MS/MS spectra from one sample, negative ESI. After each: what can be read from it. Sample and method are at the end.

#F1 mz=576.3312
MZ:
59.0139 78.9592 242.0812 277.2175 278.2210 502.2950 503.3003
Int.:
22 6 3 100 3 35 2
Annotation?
Likely formula C26H48NO7P ([M+CH3COO]-, ion C28H51NO9P-). Likely class: Glycerophospholipids. (p = 0.85). Collision energy 27.5.
Peak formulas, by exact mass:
59.0139: C2H3O2-
78.9592: O3P-
277.2175: C18H29O2-
502.2950: C25H45NO7P- (loss of C3H6O2)

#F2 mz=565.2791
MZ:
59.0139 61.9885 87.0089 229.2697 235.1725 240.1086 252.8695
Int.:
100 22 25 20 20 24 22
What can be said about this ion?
Fragments with one fitting formula: 87.0089 C3H3O3-, 59.0139 C2H3O2-. Collision energy 27.5.

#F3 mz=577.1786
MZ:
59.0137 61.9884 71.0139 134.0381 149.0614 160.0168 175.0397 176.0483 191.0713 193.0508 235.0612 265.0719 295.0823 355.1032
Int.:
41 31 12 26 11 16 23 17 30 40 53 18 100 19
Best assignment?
Best ion formula, uncertain: C24H33O16-. (p = 0.58). Collision energy 27.5.
Peak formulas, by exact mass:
59.0137: C2H3O2-
71.0139: C3H3O2-
134.0381: C8H6O2-•
149.0614: C9H9O2-
175.0397: C10H7O3-
176.0483: C10H8O3-•
191.0713: C11H11O3-
193.0508: C10H9O4-
235.0612: C12H11O5-
265.0719: C13H13O6-
295.0823: C14H15O7-
355.1032: C16H19O9-

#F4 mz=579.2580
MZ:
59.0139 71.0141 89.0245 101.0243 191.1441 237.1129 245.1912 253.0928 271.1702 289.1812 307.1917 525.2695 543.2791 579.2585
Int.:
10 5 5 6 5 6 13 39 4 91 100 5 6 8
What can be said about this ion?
Fragments with one fitting formula: 101.0243 C4H5O3-, 89.0245 C3H5O3-, 59.0139 C2H3O2-. Collision energy 27.5.

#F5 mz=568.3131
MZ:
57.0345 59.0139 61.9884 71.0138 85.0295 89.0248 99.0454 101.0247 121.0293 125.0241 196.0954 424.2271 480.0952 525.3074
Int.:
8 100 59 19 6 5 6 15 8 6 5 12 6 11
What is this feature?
Mass differences fit HNCO to 525.3074. Tentative formulas, best first: C29H46NO10- (score 0.80, explains 85%). Assuming C29H46NO10-: fragments: 525.3074 C28H45O9-, 125.0241 C6H5O3-, 121.0293 C7H5O2-, 101.0247 C4H5O3-, 99.0454 C5H7O2-, 89.0248 C3H5O3-, 85.0295 C4H5O2-, 71.0138 C3H3O2-, 59.0139 C2H3O2-, 57.0345 C3H5O-. Collision energy 27.5.

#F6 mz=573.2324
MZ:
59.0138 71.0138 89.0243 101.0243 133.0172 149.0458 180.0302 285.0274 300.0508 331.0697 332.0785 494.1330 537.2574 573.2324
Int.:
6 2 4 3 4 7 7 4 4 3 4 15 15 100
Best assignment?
Likely formula C24H42O13 ([M+Cl]-, ion C24H42ClO13-). Collision energy 27.5.

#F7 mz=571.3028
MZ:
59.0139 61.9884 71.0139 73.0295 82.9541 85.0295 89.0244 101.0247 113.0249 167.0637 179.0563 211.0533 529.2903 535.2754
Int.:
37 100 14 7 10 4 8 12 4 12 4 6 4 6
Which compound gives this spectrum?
Best ion formula, uncertain: C31H43N2O8-. (p = 0.69). Collision energy 27.5.
Peak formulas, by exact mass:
59.0139: C2H3O2-
71.0139: C3H3O2-
73.0295: C3H5O2-
85.0295: C4H5O2-
89.0244: C3H5O3-
101.0247: C4H5O3-
179.0563: C6H11O6-

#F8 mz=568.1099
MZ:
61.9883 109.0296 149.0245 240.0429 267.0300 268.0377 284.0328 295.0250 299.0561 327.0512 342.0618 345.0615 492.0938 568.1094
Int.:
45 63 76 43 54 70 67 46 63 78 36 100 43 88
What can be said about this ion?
Tentative formulas, best first: C27H22NO13- (score 0.82, explains 100%). Assuming C27H22NO13-: fragments: 492.0938 C25H18NO10-, 345.0615 C17H13O8-, 342.0618 C17H12NO7-, 327.0512 C17H11O7-, 299.0561 C16H11O6-, 149.0245 C8H5O3-, 109.0296 C6H5O2-. Collision energy 27.5.

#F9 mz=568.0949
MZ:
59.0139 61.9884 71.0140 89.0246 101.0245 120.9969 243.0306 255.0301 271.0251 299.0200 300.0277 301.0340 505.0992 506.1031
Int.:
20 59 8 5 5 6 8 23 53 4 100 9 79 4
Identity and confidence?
Tentative formulas, best first: C15H28N3O16P2- (score 0.88, explains 100%). Assuming C15H28N3O16P2-: peaks explained: 101.0245 C4H5O3-, 89.0246 C3H5O3-, 71.0140 C3H3O2-, 59.0139 C2H3O2-. Collision energy 27.5.

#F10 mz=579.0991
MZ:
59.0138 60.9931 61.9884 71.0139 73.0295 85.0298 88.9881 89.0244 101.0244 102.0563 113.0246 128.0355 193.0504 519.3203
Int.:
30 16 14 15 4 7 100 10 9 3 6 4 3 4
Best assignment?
Fragments with one fitting formula: 113.0246 C5H5O3-, 101.0244 C4H5O3-, 89.0244 C3H5O3-, 85.0298 C4H5O2-, 71.0139 C3H3O2-, 59.0138 C2H3O2-. Collision energy 27.5.

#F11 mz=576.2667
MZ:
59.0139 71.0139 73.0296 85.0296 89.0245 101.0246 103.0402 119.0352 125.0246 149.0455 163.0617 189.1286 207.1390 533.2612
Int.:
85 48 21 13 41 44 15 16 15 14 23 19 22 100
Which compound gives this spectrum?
Best ion formula, uncertain: C26H42NO13-. (p = 0.81). Collision energy 27.5.
Peak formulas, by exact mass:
59.0139: C2H3O2-
71.0139: C3H3O2-
73.0296: C3H5O2-
85.0296: C4H5O2-
89.0245: C3H5O3-
101.0246: C4H5O3-
103.0402: C4H7O3-
119.0352: C4H7O4-
125.0246: C6H5O3-
149.0455: C5H9O5-
163.0617: C6H11O5-
189.1286: C13H17O-
207.1390: C13H19O2-
533.2612: C25H41O12- (loss of HNCO)

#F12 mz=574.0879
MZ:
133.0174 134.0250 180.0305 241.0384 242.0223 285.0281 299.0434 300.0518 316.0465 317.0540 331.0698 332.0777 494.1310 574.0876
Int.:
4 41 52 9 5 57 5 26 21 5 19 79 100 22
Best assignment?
Mass differences fit SO3 to 494.1310. Tentative formulas, best first: C22H24NO15S- (score 0.76, explains 97%). Top candidate: [M-H]- of C22H25NO15S. Assuming C22H24NO15S-: fragments: 494.1310 C22H24NO12-, 332.0777 C16H14NO7-, 317.0540 C9H17O10S-, 316.0465 C15H10NO7-, 300.0518 C15H10NO6-, 299.0434 C9H15O9S-, 241.0384 C7H13O7S-, 180.0305 C8H6NO4-, 134.0250 C7H4NO2-. Collision energy 27.5.

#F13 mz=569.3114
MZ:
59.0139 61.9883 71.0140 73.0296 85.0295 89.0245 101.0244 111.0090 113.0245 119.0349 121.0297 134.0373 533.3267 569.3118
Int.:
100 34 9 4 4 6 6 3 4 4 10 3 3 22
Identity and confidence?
Fragments with one fitting formula: 101.0244 C4H5O3-, 89.0245 C3H5O3-, 71.0140 C3H3O2-, 59.0139 C2H3O2-. Collision energy 27.5.

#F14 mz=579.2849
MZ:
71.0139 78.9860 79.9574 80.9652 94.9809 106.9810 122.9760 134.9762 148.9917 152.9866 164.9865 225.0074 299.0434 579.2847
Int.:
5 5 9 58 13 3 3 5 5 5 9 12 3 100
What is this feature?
Likely the lipid SQMG 18:2 (C27H48O11S, [M-H]-). (p = 0.85). Collision energy 27.5.
Peak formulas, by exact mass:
71.0139: C3H3O2-
78.9860: CH3O2S-
80.9652: HO3S-
94.9809: CH3O3S-
106.9810: C2H3O3S-
122.9760: C2H3O4S-
134.9762: C3H3O4S-
148.9917: C4H5O4S-
152.9866: C3H5O5S-
164.9865: C4H5O5S-
225.0074: C6H9O7S-
299.0434: C9H15O9S-
579.2847: C27H47O11S- precursor

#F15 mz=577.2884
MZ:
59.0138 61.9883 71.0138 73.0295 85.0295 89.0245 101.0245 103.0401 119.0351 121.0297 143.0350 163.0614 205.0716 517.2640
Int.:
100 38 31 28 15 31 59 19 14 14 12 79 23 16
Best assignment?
Best ion formula, uncertain: C27H45O13-. (p = 0.81). Collision energy 27.5.
Peak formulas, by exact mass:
59.0138: C2H3O2-
71.0138: C3H3O2-
73.0295: C3H5O2-
85.0295: C4H5O2-
89.0245: C3H5O3-
101.0245: C4H5O3-
103.0401: C4H7O3-
119.0351: C4H7O4-
121.0297: C7H5O2-
143.0350: C6H7O4-
163.0614: C6H11O5-
205.0716: C8H13O6-
517.2640: C25H41O11- (loss of C2H4O2)

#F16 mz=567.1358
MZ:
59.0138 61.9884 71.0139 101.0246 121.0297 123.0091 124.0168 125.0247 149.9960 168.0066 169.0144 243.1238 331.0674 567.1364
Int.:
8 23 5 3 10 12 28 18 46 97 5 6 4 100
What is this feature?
Best ion formula, uncertain: C25H27O15-. (p = 0.78). Collision energy 27.5.
Peak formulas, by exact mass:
59.0138: C2H3O2-
71.0139: C3H3O2-
121.0297: C7H5O2-
124.0168: C6H4O3-•
125.0247: C6H5O3-
168.0066: C7H4O5-•
169.0144: C7H5O5-
243.1238: C12H19O5-
331.0674: C13H15O10-
567.1364: C25H27O15- precursor

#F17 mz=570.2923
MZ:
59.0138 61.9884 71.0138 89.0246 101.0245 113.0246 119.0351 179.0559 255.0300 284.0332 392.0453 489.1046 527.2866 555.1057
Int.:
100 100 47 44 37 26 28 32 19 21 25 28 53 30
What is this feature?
Best ion formula, uncertain: C28H44NO11-. (p = 0.58). Collision energy 27.5.
Peak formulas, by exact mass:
59.0138: C2H3O2-
71.0138: C3H3O2-
89.0246: C3H5O3-
101.0245: C4H5O3-
113.0246: C5H5O3-
119.0351: C4H7O4-
179.0559: C6H11O6-
284.0332: C15H8O6-•
527.2866: C27H43O10- (loss of HNCO)

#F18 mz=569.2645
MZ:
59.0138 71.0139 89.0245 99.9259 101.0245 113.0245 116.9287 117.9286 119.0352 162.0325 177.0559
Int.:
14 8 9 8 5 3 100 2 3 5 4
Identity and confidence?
Fragments with one fitting formula: 89.0245 C3H5O3-, 71.0139 C3H3O2-, 59.0138 C2H3O2-. Collision energy 27.5.

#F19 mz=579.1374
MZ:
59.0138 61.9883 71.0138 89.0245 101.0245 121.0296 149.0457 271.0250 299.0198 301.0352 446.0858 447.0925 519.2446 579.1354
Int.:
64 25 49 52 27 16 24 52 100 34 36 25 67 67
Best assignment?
Fragments with one fitting formula: 101.0245 C4H5O3-, 89.0245 C3H5O3-, 71.0138 C3H3O2-, 59.0138 C2H3O2-. Collision energy 27.5.

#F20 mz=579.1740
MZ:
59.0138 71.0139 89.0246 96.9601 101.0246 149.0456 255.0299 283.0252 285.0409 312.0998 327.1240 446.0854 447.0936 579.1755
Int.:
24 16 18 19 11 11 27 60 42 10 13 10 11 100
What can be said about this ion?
Fragments with one fitting formula: 101.0246 C4H5O3-, 89.0246 C3H5O3-, 71.0139 C3H3O2-, 59.0138 C2H3O2-. Collision energy 27.5.

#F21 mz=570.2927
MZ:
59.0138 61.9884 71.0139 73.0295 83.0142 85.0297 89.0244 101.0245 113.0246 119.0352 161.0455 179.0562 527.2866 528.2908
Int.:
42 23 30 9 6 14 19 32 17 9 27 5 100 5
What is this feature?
Best ion formula, uncertain: C28H44NO11-. (p = 0.58). Collision energy 27.5.
Peak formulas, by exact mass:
59.0138: C2H3O2-
71.0139: C3H3O2-
73.0295: C3H5O2-
83.0142: C4H3O2-
85.0297: C4H5O2-
89.0244: C3H5O3-
101.0245: C4H5O3-
113.0246: C5H5O3-
119.0352: C4H7O4-
161.0455: C6H9O5-
179.0562: C6H11O6-
527.2866: C27H43O10- (loss of HNCO)

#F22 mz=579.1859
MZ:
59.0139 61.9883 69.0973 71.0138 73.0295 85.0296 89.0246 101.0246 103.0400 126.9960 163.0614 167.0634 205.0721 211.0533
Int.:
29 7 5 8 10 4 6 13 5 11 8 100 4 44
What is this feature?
Fragments with one fitting formula: 101.0246 C4H5O3-, 89.0246 C3H5O3-, 73.0295 C3H5O2-, 71.0138 C3H3O2-, 59.0139 C2H3O2-. Collision energy 27.5.

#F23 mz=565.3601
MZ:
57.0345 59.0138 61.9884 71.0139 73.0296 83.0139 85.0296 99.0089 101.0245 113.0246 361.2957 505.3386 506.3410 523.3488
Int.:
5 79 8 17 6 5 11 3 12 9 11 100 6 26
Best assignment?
Mass differences fit C2H2O to 523.3488, C2H4O2 to 505.3386. Tentative formulas, best first: C28H53O11- (score 0.85, explains 92%); C29H49N4O7- (score 0.13, explains 96%). Assuming C28H53O11-: main product ions: 523.3488 C26H51O10-, 505.3386 C26H49O9-, 361.2957 C20H41O5-, 113.0246 C5H5O3-, 101.0245 C4H5O3-, 85.0296 C4H5O2-, 83.0139 C4H3O2-, 73.0296 C3H5O2-, 71.0139 C3H3O2-, 59.0138 C2H3O2-, 57.0345 C3H5O-. Collision energy 27.5.

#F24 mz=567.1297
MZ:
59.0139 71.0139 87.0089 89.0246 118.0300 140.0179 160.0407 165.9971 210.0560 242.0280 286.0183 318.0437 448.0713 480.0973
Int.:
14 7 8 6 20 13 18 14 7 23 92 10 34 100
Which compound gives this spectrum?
Fragments with one fitting formula: 89.0246 C3H5O3-, 87.0089 C3H3O3-, 71.0139 C3H3O2-, 59.0139 C2H3O2-. Collision energy 27.5.

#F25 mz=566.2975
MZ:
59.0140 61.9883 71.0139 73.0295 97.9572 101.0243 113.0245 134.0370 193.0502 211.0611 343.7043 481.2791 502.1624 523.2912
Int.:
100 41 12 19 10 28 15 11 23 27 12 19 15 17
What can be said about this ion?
Best ion formula, uncertain: C29H44NO10-. (p = 0.87). Collision energy 27.5.
Peak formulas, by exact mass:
59.0140: C2H3O2-
71.0139: C3H3O2-
73.0295: C3H5O2-
101.0243: C4H5O3-
113.0245: C5H5O3-
134.0370: C8H6O2-•
193.0502: C10H9O4-
211.0611: C10H11O5-
481.2791: C26H41O8- (loss of C3H3NO2)
523.2912: C28H43O9- (loss of HNCO)

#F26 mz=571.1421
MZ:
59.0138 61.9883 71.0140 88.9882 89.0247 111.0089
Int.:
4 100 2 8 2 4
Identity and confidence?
Tentative formulas, best first: C23H27N2O15- (score 0.39, explains 100%). Collision energy 27.5.

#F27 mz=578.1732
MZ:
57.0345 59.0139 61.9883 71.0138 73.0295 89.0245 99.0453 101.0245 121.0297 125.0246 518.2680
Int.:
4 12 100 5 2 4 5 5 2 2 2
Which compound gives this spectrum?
Tentative formulas, best first: C23H32NO16- (score 0.88, explains 86%). Assuming C23H32NO16-: fragments: 101.0245 C4H5O3-, 99.0453 C5H7O2-, 89.0245 C3H5O3-, 71.0138 C3H3O2-, 59.0139 C2H3O2-, 57.0345 C3H5O-. Collision energy 27.5.

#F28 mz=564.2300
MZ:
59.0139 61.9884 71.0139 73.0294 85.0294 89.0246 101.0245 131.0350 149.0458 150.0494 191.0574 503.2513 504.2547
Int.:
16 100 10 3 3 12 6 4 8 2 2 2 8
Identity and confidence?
Fragments with one fitting formula: 149.0458 C5H9O5-, 101.0245 C4H5O3-, 89.0246 C3H5O3-, 71.0139 C3H3O2-, 59.0139 C2H3O2-. Collision energy 27.5.

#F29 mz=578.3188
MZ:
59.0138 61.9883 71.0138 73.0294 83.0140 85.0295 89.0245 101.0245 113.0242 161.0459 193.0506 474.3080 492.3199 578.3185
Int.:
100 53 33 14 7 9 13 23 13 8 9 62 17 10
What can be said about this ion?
Mass differences fit C3H2O3 to 492.3199. Tentative formulas, best first: C27H48NO12- (score 0.86, explains 94%). Assuming C27H48NO12-: main product ions: 492.3199 C24H46NO9-, 474.3080 C24H44NO8-, 193.0506 C10H9O4-, 161.0459 C6H9O5-, 113.0242 C5H5O3-, 101.0245 C4H5O3-, 89.0245 C3H5O3-, 85.0295 C4H5O2-, 83.0140 C4H3O2-, 73.0294 C3H5O2-, 71.0138 C3H3O2-, 59.0138 C2H3O2-. Collision energy 27.5.

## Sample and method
Study organism: Aconitum carmichaelii
Acquired on: Q Exactive
Data set: Reference metabolome of Aconitum carmichaelii, several tissues, redundant spectra removed
